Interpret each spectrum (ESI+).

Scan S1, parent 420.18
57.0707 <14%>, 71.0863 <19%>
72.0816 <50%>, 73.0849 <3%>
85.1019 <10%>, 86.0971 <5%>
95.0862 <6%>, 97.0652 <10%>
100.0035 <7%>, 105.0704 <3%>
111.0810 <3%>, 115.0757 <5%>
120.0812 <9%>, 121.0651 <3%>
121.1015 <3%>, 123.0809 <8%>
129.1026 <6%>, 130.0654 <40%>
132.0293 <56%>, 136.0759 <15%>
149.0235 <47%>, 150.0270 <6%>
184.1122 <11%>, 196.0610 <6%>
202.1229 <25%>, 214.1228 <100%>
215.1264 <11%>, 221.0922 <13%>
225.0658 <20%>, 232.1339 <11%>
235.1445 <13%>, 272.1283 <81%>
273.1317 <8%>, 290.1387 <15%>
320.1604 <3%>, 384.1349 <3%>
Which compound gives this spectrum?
Small ions: 136.0759 C8H10NO+, 130.0654 C9H8N+, 129.1026 C6H13N2O+, 123.0809 C8H11O+, 120.0812 C8H10N+, 115.0757 C6H11O2+, 100.0035 C3H2NO3+, 97.0652 C6H9O+. tR 32.1 min.

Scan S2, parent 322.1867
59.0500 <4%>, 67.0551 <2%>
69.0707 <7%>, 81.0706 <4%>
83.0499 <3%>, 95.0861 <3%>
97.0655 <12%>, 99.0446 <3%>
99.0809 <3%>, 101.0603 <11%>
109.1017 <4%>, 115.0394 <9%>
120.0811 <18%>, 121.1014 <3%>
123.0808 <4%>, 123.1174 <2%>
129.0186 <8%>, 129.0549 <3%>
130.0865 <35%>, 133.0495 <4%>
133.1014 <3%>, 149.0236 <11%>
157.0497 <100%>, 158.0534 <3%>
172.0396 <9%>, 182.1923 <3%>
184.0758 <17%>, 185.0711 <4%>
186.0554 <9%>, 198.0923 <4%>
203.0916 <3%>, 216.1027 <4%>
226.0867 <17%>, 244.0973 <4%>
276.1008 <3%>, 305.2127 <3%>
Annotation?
Small ions: 130.0865 C6H12NO2+, 120.0811 C8H10N+, 115.0394 C5H7O3+, 101.0603 C5H9O2+. tR 32.1 min.

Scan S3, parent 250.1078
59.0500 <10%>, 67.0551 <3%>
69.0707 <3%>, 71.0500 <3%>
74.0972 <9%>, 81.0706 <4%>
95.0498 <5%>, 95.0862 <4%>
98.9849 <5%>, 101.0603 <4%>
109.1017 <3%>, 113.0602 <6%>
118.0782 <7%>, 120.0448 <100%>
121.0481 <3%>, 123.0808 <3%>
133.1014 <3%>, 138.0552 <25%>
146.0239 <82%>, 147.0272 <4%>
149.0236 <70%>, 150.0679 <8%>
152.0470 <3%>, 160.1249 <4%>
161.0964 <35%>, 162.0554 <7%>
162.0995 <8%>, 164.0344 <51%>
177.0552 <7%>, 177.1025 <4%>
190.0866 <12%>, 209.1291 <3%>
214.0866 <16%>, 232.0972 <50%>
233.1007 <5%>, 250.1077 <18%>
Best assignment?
Small ions: 138.0552 C7H8NO2+, 113.0602 C6H9O2+. tR 32.1 min.

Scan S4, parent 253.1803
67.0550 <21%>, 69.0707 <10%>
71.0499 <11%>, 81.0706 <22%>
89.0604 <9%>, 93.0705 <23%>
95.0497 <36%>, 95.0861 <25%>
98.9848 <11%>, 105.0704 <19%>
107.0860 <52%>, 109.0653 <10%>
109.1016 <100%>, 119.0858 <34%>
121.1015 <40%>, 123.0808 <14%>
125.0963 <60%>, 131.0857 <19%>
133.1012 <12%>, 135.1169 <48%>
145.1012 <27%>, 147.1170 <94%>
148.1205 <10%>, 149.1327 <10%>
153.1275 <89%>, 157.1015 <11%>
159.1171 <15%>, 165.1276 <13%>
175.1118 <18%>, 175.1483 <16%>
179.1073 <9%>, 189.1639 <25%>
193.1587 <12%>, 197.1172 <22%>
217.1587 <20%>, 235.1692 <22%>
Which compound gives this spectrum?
Small ions: 165.1276 C11H17O+, 153.1275 C10H17O+, 149.1327 C11H17+, 147.1170 C11H15+, 135.1169 C10H15+, 133.1012 C10H13+, 125.0963 C8H13O+, 123.0808 C8H11O+, 121.1015 C9H13+, 119.0858 C9H11+, 109.1016 C8H13+, 109.0653 C7H9O+, 107.0860 C8H11+, 105.0704 C8H9+, 95.0861 C7H11+, 95.0497 C6H7O+, 93.0705 C7H9+. tR 32.1 min.

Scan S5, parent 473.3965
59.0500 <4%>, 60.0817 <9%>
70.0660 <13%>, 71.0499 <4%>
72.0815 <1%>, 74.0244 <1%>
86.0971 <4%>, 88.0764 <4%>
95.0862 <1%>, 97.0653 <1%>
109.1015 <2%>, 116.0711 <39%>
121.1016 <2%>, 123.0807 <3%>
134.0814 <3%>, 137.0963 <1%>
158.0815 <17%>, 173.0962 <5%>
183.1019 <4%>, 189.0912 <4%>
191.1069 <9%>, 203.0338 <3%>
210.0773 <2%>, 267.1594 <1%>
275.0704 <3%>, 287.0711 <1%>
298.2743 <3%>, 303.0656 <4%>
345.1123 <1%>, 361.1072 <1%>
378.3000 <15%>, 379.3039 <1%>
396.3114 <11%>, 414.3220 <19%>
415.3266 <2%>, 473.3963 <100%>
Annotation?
Small ions: 158.0815 C7H12NO3+, 134.0814 C5H12NO3+, 123.0807 C8H11O+, 116.0711 C5H10NO2+, 86.0971 C5H12N+. tR 32.1 min.

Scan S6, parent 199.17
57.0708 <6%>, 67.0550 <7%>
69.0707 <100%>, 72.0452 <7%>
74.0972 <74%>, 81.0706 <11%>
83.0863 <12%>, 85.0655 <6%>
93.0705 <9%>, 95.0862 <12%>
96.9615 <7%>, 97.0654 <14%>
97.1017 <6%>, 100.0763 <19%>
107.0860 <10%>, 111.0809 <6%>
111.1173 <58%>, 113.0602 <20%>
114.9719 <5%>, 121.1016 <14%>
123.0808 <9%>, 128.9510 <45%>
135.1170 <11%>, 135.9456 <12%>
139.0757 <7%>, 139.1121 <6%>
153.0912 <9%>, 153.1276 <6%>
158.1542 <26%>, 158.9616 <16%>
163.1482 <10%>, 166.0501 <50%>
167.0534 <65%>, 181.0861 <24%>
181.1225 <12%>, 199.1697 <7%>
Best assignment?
Small ions: 158.1542 C9H20NO+, 153.1276 C10H17O+, 139.1121 C9H15O+, 113.0602 C6H9O2+, 111.1173 C8H15+, 111.0809 C7H11O+, 97.1017 C7H13+, 97.0654 C6H9O+, 95.0862 C7H11+. tR 32.1 min.

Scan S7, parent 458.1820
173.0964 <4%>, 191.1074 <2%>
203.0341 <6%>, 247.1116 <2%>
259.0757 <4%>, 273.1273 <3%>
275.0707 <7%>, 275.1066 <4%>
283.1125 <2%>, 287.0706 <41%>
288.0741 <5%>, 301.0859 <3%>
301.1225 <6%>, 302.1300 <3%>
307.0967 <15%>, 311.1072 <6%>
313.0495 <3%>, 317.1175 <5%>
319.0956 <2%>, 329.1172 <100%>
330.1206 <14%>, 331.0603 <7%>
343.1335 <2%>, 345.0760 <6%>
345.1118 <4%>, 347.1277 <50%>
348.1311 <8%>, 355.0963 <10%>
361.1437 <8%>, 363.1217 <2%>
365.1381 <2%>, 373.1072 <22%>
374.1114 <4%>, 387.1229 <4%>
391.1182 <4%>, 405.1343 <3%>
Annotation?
Likely metal adduct ion. tR 32.1 min.

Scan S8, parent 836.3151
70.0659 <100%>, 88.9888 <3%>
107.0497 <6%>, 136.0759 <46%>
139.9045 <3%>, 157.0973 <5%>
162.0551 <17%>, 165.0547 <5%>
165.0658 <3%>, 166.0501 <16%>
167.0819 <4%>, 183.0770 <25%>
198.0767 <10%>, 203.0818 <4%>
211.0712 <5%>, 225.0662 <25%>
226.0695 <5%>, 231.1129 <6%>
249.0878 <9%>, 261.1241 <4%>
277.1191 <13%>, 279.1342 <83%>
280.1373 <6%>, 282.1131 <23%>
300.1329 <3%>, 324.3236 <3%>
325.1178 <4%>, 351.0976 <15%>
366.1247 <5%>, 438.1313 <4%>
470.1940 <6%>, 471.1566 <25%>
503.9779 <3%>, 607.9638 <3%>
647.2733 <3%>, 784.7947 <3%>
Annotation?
Small ions: 136.0759 C8H10NO+, 107.0497 C7H7O+. tR 32.1 min.

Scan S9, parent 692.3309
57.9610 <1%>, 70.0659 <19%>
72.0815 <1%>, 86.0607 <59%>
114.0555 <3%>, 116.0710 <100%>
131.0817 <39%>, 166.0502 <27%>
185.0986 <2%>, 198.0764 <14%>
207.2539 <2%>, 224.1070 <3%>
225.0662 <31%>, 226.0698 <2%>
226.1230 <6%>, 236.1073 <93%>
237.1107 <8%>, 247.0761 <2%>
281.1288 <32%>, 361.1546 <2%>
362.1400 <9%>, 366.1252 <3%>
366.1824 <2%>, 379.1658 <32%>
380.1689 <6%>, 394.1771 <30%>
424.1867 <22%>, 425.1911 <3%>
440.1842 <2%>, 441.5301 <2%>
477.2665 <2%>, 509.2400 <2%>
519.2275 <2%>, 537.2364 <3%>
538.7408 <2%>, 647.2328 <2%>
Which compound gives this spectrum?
Small ions: 131.0817 C5H11N2O2+, 116.0710 C5H10NO2+. tR 32.1 min.

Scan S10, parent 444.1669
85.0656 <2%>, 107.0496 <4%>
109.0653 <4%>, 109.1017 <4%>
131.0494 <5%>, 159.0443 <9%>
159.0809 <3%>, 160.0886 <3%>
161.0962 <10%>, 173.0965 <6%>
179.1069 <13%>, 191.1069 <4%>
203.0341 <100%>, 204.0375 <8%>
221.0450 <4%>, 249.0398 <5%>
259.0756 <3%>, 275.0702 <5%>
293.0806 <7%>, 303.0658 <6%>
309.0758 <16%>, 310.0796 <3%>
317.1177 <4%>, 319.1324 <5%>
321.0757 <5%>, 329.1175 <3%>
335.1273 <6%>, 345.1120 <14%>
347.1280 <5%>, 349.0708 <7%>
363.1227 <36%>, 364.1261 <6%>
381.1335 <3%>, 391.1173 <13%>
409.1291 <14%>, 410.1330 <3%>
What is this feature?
Likely metal adduct ion. tR 32.2 min.

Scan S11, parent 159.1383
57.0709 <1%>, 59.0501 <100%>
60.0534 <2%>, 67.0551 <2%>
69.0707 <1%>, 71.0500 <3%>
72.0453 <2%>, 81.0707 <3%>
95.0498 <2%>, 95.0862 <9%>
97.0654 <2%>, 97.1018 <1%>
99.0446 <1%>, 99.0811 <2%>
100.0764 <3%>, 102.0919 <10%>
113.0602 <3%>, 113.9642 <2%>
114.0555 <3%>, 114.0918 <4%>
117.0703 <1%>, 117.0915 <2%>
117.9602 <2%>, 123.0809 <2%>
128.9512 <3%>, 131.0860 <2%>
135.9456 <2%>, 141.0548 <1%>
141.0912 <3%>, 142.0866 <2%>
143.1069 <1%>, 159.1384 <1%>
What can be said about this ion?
Small ions: 102.0919 C5H12NO+. tR 32.2 min.

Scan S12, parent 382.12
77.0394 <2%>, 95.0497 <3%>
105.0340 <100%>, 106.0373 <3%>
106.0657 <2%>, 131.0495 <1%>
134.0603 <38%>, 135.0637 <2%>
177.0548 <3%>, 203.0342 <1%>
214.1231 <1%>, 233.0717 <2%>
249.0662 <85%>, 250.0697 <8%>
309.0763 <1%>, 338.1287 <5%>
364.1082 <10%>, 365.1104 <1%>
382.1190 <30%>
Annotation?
No annotation. tR 32.2 min.

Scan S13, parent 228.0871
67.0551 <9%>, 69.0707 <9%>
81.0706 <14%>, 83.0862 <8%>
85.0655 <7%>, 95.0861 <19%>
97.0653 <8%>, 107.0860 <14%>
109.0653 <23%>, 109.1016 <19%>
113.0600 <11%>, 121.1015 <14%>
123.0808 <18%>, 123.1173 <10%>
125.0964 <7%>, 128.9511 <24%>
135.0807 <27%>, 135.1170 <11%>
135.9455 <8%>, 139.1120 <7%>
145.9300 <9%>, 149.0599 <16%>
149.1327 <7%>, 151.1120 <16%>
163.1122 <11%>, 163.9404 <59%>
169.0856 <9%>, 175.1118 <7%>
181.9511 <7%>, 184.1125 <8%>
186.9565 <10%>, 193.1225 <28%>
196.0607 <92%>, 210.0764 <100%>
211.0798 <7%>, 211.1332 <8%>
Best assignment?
Small ions: 125.0964 C8H13O+, 123.0808 C8H11O+, 113.0600 C6H9O2+, 109.0653 C7H9O+, 97.0653 C6H9O+, 95.0861 C7H11+. tR 32.2 min.

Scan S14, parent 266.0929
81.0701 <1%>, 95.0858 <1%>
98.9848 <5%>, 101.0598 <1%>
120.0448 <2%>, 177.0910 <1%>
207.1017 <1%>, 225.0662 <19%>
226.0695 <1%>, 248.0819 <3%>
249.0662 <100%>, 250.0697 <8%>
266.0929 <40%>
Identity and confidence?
No confident match or formula. tR 32.2 min.

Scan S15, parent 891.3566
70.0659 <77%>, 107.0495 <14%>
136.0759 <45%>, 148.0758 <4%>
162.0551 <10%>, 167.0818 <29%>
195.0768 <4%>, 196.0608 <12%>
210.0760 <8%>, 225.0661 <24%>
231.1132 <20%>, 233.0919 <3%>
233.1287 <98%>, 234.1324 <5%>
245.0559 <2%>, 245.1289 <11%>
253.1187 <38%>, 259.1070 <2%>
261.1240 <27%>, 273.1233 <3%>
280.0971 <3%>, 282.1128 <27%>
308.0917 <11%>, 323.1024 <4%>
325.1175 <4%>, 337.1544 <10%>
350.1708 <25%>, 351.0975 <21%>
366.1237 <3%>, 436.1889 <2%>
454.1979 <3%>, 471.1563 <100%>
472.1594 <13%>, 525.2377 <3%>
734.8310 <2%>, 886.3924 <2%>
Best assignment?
Small ions: 167.0818 C8H11N2O2+, 136.0759 C8H10NO+, 107.0495 C7H7O+. tR 32.2 min.

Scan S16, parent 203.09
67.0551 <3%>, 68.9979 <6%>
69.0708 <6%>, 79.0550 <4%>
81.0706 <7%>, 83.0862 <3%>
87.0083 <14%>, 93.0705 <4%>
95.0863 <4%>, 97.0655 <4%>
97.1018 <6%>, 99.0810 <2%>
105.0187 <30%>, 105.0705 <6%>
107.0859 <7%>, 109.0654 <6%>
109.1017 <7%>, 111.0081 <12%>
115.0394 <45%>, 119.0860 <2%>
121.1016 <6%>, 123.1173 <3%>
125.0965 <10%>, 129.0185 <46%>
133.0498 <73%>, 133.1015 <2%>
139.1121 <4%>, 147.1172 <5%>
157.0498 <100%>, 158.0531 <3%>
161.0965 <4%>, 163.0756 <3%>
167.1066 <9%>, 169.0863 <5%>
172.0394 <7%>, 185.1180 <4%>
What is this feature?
Small ions: 169.0863 C9H13O3+, 157.0498 C7H9O4+, 133.0498 C5H9O4+, 129.0185 C5H5O4+, 125.0965 C8H13O+, 115.0394 C5H7O3+, 105.0705 C8H9+, 105.0187 C3H5O4+. tR 32.2 min.

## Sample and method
Species: Aspergillus terreus
MS platform: Q Exactive
Dataset: FAC-MS A terreus
Keywords: FAC-MS
